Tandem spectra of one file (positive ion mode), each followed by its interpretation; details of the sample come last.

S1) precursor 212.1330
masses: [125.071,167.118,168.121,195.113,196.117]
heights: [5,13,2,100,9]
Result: Unknown. Elutes at 0.6 min.

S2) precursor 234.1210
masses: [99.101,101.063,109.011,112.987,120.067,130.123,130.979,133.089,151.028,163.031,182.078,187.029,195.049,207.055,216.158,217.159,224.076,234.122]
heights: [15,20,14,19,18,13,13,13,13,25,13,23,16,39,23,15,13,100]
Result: The ion is C10H17N3NaO2+. This ion alone may not settle the call. Elutes at 0.6 min.

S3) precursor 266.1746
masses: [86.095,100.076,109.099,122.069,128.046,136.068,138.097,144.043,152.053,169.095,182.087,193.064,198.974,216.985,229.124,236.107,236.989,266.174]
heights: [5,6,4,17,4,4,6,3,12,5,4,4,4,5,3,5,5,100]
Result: Best ion formula, uncertain: C15H24NO3+. This ion alone may not settle the call. Elutes at 0.7 min.

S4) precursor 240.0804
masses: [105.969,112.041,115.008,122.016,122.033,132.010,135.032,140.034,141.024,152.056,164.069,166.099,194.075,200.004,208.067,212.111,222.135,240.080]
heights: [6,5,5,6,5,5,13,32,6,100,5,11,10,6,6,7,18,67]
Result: Precursor loses CH2O2 to 194.075. Elutes at 0.8 min.

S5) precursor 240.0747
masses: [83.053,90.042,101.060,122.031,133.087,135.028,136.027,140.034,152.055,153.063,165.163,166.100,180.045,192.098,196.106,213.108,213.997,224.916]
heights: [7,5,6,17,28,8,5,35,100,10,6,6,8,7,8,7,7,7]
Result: Small ions: 101.060 C5H9O2+. Elutes at 0.8 min.

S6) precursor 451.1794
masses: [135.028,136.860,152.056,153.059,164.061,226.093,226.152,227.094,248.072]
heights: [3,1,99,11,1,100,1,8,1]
ion: [null,null,null,null,null,"C8H12N5O3+",null,null,null]
Result: Likely Acyclovir, Nc1nc(O)c2ncn(COCCO)c2n1 (C8H11N5O3, [2M+H]+). Class: Imidazopyrimidines. This ion alone may not settle the call. Elutes at 0.9 min.

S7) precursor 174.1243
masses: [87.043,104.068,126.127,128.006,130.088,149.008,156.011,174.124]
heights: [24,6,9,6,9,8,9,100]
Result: Small ions: 126.127 C8H16N+, 87.043 C4H7O2+. Elutes at 1.0 min.

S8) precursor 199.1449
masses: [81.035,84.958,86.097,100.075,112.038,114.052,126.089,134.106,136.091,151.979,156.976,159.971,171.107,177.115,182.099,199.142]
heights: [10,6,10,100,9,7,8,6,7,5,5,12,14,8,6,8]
ion: [null,null,null,"C5H10NO+ (loss of C5H9NO)","C5H6NO2+ (loss of C5H13N)",null,null,null,null,null,null,null,null,null,null,"C10H19N2O2+ (precursor)"]
Result: Best ion formula, uncertain: C10H19N2O2+. A better scan would help confirm this. Elutes at 1.2 min.

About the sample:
Source: Homo sapiens
Acquired on: maXis impact HD
Preparation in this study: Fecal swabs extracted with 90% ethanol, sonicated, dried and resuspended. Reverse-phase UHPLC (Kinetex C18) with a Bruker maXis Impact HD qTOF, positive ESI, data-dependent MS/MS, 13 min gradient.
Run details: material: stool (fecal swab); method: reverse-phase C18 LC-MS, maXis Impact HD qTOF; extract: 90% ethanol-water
Data set: American Gut Phase 1 - Metabolomics
MassIVE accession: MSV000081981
